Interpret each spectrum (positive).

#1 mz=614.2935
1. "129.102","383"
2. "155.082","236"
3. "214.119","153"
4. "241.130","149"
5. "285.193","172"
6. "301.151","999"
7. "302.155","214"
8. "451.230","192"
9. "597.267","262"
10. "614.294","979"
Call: Best ion formula, uncertain: C29H40N7O8+. (p = 0.70). RT = 2.0 min.
Assigned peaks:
155.082 = C7H11N2O2+
214.119 = C9H16N3O3+
241.130 = C10H17N4O3+
285.193 = C13H25N4O3+
301.151 = C12H21N4O5+
451.230 = C20H31N6O6+
597.267 = C29H37N6O8+ loss of NH3
614.294 = precursor

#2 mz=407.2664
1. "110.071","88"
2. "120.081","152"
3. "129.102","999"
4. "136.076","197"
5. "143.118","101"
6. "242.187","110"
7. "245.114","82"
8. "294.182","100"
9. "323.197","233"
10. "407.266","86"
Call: Tentatively Lys-Leu-Phe, CC(C)CC(NC(=O)C(N)CCCCN)C(=O)NC(Cc1ccccc1)C(=O)O or a related isomer (C21H34N4O4, [M+H]+). Class: Polypeptides. (p = 0.51). RT = 2.2 min.
Assigned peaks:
110.071 = C5H8N3+
136.076 = C8H10NO+
143.118 = C7H15N2O+
242.187 = C12H24N3O2+
294.182 = C15H24N3O3+
323.197 = C17H27N2O4+ loss of C4H8N2
407.266 = precursor

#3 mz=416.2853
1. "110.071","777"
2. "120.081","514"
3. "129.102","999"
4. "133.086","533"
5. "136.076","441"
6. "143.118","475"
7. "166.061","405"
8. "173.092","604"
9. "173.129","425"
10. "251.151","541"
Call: Best ion formula, uncertain: C18H42NO9+. This scan alone may not settle the call. Some main peaks are unassigned, so the spectrum may be mixed. RT = 2.2 min

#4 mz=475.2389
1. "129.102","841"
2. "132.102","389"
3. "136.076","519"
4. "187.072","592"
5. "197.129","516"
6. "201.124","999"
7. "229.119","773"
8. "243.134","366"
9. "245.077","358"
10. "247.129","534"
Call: Likely formula C20H34N4O9 ([M+H]+, ion C20H35N4O9+). This scan alone may not settle the call. (p = 0.83). RT = 2.3 min.
Assigned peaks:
132.102 = C6H14NO2+
136.076 = C8H10NO+
187.072 = C7H11N2O4+
197.129 = C10H17N2O2+
201.124 = C9H17N2O3+
229.119 = C10H17N2O4+
243.134 = C11H19N2O4+
245.077 = C9H13N2O6+
247.129 = C10H19N2O5+

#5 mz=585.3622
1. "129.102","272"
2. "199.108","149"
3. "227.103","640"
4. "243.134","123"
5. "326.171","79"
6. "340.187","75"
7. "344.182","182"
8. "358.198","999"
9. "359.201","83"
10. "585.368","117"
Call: Best ion formula, uncertain: C27H49N6O8+. (p = 0.75). RT = 2.3 min.
Assigned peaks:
199.108 = C9H15N2O3+
227.103 = C10H15N2O4+
243.134 = C11H19N2O4+
326.171 = C15H24N3O5+
340.187 = C16H26N3O5+
344.182 = C15H26N3O6+
358.198 = C16H28N3O6+
585.368 = precursor

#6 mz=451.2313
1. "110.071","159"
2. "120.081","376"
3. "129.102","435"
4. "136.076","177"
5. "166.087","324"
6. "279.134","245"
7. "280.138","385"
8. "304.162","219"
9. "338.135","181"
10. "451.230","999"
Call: Tentatively Phe-Arg-Glu, NC(N)=NCCCC(NC(=O)C(N)Cc1ccccc1)C(=O)NC(CCC(=O)O)C(=O)O or a related isomer (C20H30N6O6, [M+H]+). (p = 0.51). RT = 2.3 min.
Assigned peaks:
110.071 = C5H8N3+
136.076 = C8H10NO+
166.087 = C9H12NO2+
279.134 = C14H19N2O4+
304.162 = C11H22N5O5+
338.135 = C15H20N3O6+
451.230 = precursor

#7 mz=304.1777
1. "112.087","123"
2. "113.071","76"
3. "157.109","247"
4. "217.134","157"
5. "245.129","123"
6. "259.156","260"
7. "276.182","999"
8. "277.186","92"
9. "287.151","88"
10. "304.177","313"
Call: Tentatively N=C(N)NCCCC1NC(=O)C(Cc2ccccc2)NC1=O or a related isomer (C15H21N5O2, [M+H]+). (p = 0.60). RT = 2.5 min.
Assigned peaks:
112.087 = C5H10N3+
113.071 = C5H9N2O+
157.109 = C6H13N4O+
217.134 = C13H17N2O+ loss of C2H5N3O
245.129 = C14H17N2O2+ loss of CH5N3
259.156 = C14H19N4O+ loss of CH3NO
276.182 = C14H22N5O+ loss of CO
287.151 = C15H19N4O2+ loss of NH3
304.177 = precursor
Ranked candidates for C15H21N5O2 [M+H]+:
N=C(N)NCCCC1NC(=O)C(Cc2ccccc2)NC1=O (0.60)
none of these (0.40)

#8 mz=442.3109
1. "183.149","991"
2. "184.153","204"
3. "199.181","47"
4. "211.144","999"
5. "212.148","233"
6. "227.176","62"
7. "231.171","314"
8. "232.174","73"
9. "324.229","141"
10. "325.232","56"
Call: Best ion formula, uncertain: C22H41N4O5+. The selected precursor is its M+1 isotope peak. (p = 0.57). RT = 2.9 min

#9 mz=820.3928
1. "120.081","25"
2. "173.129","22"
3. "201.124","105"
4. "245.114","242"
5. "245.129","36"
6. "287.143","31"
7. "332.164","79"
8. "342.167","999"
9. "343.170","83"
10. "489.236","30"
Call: Best ion formula, uncertain: C38H58N7O11S+. (p = 0.72). RT = 3.0 min.
Assigned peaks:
201.124 = C9H17N2O3+
245.114 = C10H17N2O5+

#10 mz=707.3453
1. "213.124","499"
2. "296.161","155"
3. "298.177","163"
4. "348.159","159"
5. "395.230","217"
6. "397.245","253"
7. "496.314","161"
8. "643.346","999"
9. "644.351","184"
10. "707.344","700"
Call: Best ion formula, uncertain: C32H52N4NaO12+. This scan alone may not settle the call. (p = 0.78). RT = 3.0 min.
Assigned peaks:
213.124 = C10H17N2O3+
296.161 = C14H22N3O4+
298.177 = C14H24N3O4+
348.159 = C22H22NO3+
643.346 = C31H51N2O12+ loss of CHN2Na
707.344 = precursor

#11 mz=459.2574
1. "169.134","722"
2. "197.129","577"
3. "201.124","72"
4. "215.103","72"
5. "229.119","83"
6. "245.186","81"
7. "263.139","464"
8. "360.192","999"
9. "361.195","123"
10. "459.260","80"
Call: Small ions: 169.134 C9H17N2O+. RT = 3.0 min

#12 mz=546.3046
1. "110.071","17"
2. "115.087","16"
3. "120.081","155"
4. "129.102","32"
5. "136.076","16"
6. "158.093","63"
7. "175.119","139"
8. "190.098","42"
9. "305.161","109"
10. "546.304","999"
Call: Formula candidates: C23H41FN7O7+ (score 0.60, explains 97%). Top candidate: [M+H]+ of C23H40FN7O7. If C23H41FN7O7+: assigned ions: 190.098 C10H12N3O+, 175.119 C6H15N4O2+, 158.093 C6H12N3O2+, 136.076 C8H10NO+, 115.087 C5H11N2O+, 110.071 C5H8N3+. RT = 3.0 min

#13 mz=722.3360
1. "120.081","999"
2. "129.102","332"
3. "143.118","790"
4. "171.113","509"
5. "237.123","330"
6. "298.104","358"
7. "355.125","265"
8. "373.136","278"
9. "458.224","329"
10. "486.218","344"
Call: Likely formula C32H47N7O12 ([M+H]+, ion C32H48N7O12+). (p = 0.88). RT = 3.0 min.
Assigned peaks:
143.118 = C7H15N2O+
171.113 = C8H15N2O2+
237.123 = C12H17N2O3+
298.104 = C12H16N3O6+
373.136 = C14H21N4O8+

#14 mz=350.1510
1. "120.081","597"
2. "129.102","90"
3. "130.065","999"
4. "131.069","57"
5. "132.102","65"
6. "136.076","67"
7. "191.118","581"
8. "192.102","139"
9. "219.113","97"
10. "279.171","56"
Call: Small ions: 136.076 C8H10NO+, 132.102 C6H14NO2+, 130.065 C9H8N+. Formula candidates: C20H20N3O3+ (score 0.12, explains 93%). RT = 3.0 min

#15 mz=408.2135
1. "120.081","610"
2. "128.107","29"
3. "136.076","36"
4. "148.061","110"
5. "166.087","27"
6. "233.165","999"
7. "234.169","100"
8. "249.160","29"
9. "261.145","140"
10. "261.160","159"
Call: Tentatively Phe-Leu-Glu, CC(C)CC(NC(=O)C(N)Cc1ccccc1)C(=O)NC(CCC(=O)O)C(=O)O or a related isomer (C20H29N3O6, [M+H]+). (p = 0.53). RT = 3.1 min.
Assigned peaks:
148.061 = C5H10NO4+
233.165 = C14H21N2O+
261.145 = C11H21N2O5+
261.160 = C15H21N2O2+
Ranked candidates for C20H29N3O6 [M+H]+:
Phe-Leu-Glu, CC(C)CC(NC(=O)C(N)Cc1ccccc1)C(=O)NC(CCC(=O)O)C(=O)O (0.15)
Phe-Ile-Glu, CCC(C)C(NC(=O)C(N)Cc1ccccc1)C(=O)NC(CCC(=O)O)C(=O)O (0.11)
Ile-Phe-Glu, CCC(C)C(N)C(=O)NC(Cc1ccccc1)C(=O)NC(CCC(=O)O)C(=O)O (0.03)
none of these (0.71)

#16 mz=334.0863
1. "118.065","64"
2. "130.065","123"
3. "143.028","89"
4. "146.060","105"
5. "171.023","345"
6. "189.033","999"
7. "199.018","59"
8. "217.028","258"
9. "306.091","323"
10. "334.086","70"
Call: Likely formula C15H15N3O4S ([M+H]+, ion C15H16N3O4S+). Class: Carboxylic acids and derivatives. (p = 0.87). RT = 3.2 min.
Assigned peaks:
118.065 = C8H8N+
130.065 = C9H8N+
143.028 = C5H7N2OS+
146.060 = C9H8NO+
199.018 = C7H7N2O3S+
217.028 = C7H9N2O4S+
306.091 = C14H16N3O3S+ loss of CO
334.086 = precursor
Ranked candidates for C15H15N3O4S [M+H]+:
O=C(O)CNC(=O)C1CSC(c2c[nH]c3ccccc23)C(=O)N1 (in silico) (0.15)
O=CN1C(C(=O)NCC(=O)O)CSC1c1c[nH]c2ccccc12 (in silico) (0.03)
none of these (0.82)

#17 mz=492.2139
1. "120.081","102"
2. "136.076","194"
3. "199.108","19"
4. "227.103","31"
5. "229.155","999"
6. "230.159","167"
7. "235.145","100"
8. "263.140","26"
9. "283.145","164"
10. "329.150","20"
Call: Tentatively Tyr-Phe-Tyr, NC(Cc1ccc(O)cc1)C(=O)NC(Cc1ccccc1)C(=O)NC(Cc1ccc(O)cc1)C(=O)O or a related isomer (C27H29N3O6, [M+H]+). Class: Polypeptides. (p = 0.52). RT = 3.2 min.
Assigned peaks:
136.076 = C8H10NO+
229.155 = C11H21N2O3+
235.145 = C13H19N2O2+
283.145 = C17H19N2O2+
Ranked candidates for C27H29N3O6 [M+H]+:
Tyr-Phe-Tyr, NC(Cc1ccc(O)cc1)C(=O)NC(Cc1ccccc1)C(=O)NC(Cc1ccc(O)cc1)C(=O)O (0.27)
Phe-Tyr-Tyr, NC(Cc1ccccc1)C(=O)NC(Cc1ccc(O)cc1)C(=O)NC(Cc1ccc(O)cc1)C(=O)O (0.09)
none of these (0.64)

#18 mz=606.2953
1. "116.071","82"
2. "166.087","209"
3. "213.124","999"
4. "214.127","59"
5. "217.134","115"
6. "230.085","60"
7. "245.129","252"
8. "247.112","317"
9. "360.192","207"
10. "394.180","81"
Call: Likely formula C29H43N5O7S ([M+H]+, ion C29H44N5O7S+). Class: Polypeptides. (p = 0.85). RT = 3.2 min.
Assigned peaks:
116.071 = C5H10NO2+
166.087 = C9H12NO2+
213.124 = C10H17N2O3+
217.134 = C13H17N2O+
230.085 = C10H16NO3S+
245.129 = C14H17N2O2+

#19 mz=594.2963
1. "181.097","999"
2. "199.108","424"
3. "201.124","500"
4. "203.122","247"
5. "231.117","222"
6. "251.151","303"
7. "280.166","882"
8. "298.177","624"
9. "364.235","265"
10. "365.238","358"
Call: Best ion formula, uncertain: C28H44N5O7S+. (p = 0.56). RT = 3.3 min.
Assigned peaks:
181.097 = C9H13N2O2+
199.108 = C9H15N2O3+
201.124 = C9H17N2O3+
203.122 = C9H19N2OS+
251.151 = C12H19N4O2+
280.166 = C14H22N3O3+
298.177 = C14H24N3O4+
365.238 = C19H33N4OS+

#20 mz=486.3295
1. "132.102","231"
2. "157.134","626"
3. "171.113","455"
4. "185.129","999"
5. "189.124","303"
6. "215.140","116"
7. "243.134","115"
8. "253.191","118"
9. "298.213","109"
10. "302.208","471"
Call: Likely formula C23H43N5O6 ([M+H]+, ion C23H44N5O6+). (p = 0.86). RT = 3.3 min.
Assigned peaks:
132.102 = C6H14NO2+
157.134 = C8H17N2O+
171.113 = C8H15N2O2+
185.129 = C9H17N2O2+
189.124 = C8H17N2O3+
215.140 = C10H19N2O3+
243.134 = C11H19N2O4+
253.191 = C14H25N2O2+
298.213 = C15H28N3O3+
302.208 = C14H28N3O4+

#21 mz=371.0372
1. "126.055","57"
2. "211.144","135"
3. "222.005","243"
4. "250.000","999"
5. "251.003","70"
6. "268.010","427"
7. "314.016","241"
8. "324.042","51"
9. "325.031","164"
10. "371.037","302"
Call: Best ion formula, uncertain: C14H15N2O6S2+. (p = 0.55). RT = 3.5 min.
Assigned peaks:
126.055 = C6H8NO2+
250.000 = C11H8NO2S2+
268.010 = C11H10NO3S2+
314.016 = C12H12NO5S2+ loss of C2H3NO
325.031 = C13H13N2O4S2+ loss of CH2O2
371.037 = precursor

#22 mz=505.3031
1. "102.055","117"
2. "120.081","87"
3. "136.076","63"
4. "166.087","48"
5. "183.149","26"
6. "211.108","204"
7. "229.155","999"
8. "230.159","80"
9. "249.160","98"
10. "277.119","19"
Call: Tentatively CCC(C)C(NC(=O)C1CCCN1C(=O)C(NC(=O)C(N)Cc1ccc(O)cc1)C(C)CC)C(=O)O or a related isomer (C26H40N4O6, [M+H]+). (p = 0.52). RT = 3.5 min.
Assigned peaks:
102.055 = C4H8NO2+
136.076 = C8H10NO+
166.087 = C9H12NO2+
211.108 = C10H15N2O3+
229.155 = C11H21N2O3+
249.160 = C14H21N2O2+

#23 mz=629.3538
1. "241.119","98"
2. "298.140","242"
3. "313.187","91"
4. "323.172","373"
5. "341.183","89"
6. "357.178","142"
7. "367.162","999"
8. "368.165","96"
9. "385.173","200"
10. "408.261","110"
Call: Best ion formula, uncertain: C28H49N6O10+. (p = 0.65). RT = 3.8 min.
Assigned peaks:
241.119 = C11H17N2O4+
298.140 = C13H20N3O5+
341.183 = C15H25N4O5+
357.178 = C15H25N4O6+
385.173 = C16H25N4O7+

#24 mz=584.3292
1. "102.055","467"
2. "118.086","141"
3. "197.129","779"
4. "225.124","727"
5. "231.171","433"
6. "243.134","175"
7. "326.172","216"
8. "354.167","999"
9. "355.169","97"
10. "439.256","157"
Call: Likely formula C27H45N5O9 ([M+H]+, ion C27H46N5O9+). (p = 0.82). RT = 3.8 min.
Assigned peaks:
102.055 = C4H8NO2+
118.086 = C5H12NO2+
197.129 = C10H17N2O2+
225.124 = C11H17N2O3+
231.171 = C11H23N2O3+
243.134 = C11H19N2O4+
326.172 = C15H24N3O5+
354.167 = C16H24N3O6+
439.256 = C21H35N4O6+

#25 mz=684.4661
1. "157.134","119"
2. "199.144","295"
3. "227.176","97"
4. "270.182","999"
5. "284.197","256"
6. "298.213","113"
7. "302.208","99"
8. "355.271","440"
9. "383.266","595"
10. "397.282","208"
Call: Best ion formula, uncertain: C33H62N7O8+. (p = 0.56). RT = 3.9 min.
Assigned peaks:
157.134 = C8H17N2O+
199.144 = C10H19N2O2+
227.176 = C12H23N2O2+
270.182 = C13H24N3O3+
284.197 = C14H26N3O3+
298.213 = C15H28N3O3+
302.208 = C14H28N3O4+
355.271 = C18H35N4O3+

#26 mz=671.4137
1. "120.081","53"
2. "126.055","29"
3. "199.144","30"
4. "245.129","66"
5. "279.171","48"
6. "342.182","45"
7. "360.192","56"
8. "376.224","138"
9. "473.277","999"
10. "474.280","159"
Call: Tentatively CC(C)CC(NC(=O)C(Cc1ccccc1)NC(=O)C1CCCN1C(=O)C1CCCN1C(=O)C(NC(=O)C(N)C(C)C)C(C)C)C(=O)O or a related isomer (C35H54N6O7, [M+H]+). Class: Polypeptides. (p = 0.58). RT = 3.9 min.
Assigned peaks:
245.129 = C14H17N2O2+
279.171 = C15H23N2O3+
342.182 = C19H24N3O3+
360.192 = C19H26N3O4+
376.224 = C20H30N3O4+
473.277 = C25H37N4O5+
Ranked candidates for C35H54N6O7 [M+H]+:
CC(C)CC(NC(=O)C(Cc1ccccc1)NC(=O)C1CCCN1C(=O)C1CCCN1C(=O)C(NC(=O)C(N)C(C)C)C(C)C)C(=O)O (0.58)
CCC(C)C(NC(=O)C(Cc1ccccc1)NC(=O)C1CCCN1C(=O)C1CCCN1C(=O)C(NC(=O)C(N)C(C)C)C(C)C)C(=O)O (in silico) (0.05)
none of these (0.37)

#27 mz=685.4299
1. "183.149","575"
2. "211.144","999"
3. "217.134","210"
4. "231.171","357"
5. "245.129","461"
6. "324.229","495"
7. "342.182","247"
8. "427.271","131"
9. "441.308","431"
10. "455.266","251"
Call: Tentatively CCC(C)C(NC(=O)C(NC(=O)C1CCCN1C(=O)C(Cc1ccccc1)NC(=O)C1CCCN1)C(C)CC)C(=O)NC(C(=O)O)C(C)C or a related isomer (C36H56N6O7, [M+H]+). Class: Polypeptides. (p = 0.52). RT = 4.1 min.
Assigned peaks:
183.149 = C10H19N2O+
211.144 = C11H19N2O2+
217.134 = C13H17N2O+
231.171 = C11H23N2O3+
245.129 = C14H17N2O2+
324.229 = C17H30N3O3+
342.182 = C19H24N3O3+
441.308 = C22H41N4O5+
455.266 = C25H35N4O4+
Ranked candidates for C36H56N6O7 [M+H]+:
CCC(C)C(NC(=O)C(NC(=O)C1CCCN1C(=O)C(Cc1ccccc1)NC(=O)C1CCCN1)C(C)CC)C(=O)NC(C(=O)O)C(C)C (0.16)
none of these (0.84)

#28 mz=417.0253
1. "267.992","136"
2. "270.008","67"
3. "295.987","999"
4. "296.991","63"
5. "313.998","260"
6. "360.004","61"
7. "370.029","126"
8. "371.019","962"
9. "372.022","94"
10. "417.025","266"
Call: Losses from the precursor: CH2O2 to 371.019. Formula candidates: C16H15Cl2N2O7+ (score 0.64, explains 84%). Top candidate: [M+H]+ of C16H14Cl2N2O7. If C16H15Cl2N2O7+: fragments: 371.019 C15H13Cl2N2O5+, 360.004 C14H12Cl2NO6+, 313.998 C13H10Cl2NO4+, 295.987 C13H8Cl2NO3+, 270.008 C12H10Cl2NO2+, 267.992 C12H8Cl2NO2+. RT = 4.3 min

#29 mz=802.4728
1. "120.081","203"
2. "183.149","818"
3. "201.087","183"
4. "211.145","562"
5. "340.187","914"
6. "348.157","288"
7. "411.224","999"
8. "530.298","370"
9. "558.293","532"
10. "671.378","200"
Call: No annotation. RT = 4.3 min

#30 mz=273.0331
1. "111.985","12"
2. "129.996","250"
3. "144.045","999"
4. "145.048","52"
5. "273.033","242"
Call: [M+H]+ of C13H8N2O3S, probably Indolokine A5, O=C(O)c1csc(C(=O)c2c[nH]c3ccccc23)n1. Class: Indoles and derivatives. (p = 0.74). RT = 4.8 min.
Assigned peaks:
129.996 = C4H4NO2S+ (*c1nc(C(=O)O)cs1)
144.045 = C9H6NO+ (*C(=O)c1c[nH]c2ccccc12)
273.033 = precursor
Ranked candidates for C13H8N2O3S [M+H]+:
Indolokine A5, O=C(O)c1csc(C(=O)c2c[nH]c3ccccc23)n1 (0.74)
1H-indole-3-carbonyl 1,3-thiazole-4-carboxylate, O=C(OC(=O)c1c[nH]c2ccccc12)c1cscn1 (0.03)
none of these (0.23)

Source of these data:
Organism or sample type: Pseudomonas sp. GV034
Mass spectrometer: Q Exactive
This injection: material: culture supernatant; strain: Pseudomonas sp. GV034; medium: R2A; extract: methanol-water (1:1); method: C18 reverse phase, positive mode, Q Exactive
Dataset: Populus trees 153 microbial isolates
MassIVE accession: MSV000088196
